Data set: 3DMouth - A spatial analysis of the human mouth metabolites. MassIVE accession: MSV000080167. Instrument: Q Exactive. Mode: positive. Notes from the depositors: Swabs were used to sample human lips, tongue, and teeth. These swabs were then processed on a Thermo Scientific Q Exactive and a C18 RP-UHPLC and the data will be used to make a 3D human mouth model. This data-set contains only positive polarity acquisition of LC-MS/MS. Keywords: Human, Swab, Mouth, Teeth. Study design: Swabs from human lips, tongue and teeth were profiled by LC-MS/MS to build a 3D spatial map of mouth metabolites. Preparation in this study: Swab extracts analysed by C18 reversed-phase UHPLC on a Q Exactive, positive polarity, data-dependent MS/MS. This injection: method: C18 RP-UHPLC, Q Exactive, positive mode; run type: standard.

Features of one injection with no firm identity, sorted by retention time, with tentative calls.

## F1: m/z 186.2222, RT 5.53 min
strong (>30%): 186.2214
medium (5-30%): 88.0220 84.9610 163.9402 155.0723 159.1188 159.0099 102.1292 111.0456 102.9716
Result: Tentative composition C12H28N+. May be an in-source fragment.

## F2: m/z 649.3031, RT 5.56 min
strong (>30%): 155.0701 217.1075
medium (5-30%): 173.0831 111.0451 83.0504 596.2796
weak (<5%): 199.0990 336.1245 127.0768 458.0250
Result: Tentative composition C30H49O15+.
Chance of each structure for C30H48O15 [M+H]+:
O=C1CCCCC(=O)OCCOCCOC(=O)CCCCC(=O)OCCOCCOC(=O)CCCCC(=O)OCCOCCO1 (in silico) (0.22)
none of these (0.78)

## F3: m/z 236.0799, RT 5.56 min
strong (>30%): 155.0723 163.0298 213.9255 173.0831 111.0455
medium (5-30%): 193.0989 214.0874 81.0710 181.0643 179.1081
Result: By mass alone: 111.0455 C6H7O2+, 81.0710 C6H9+.
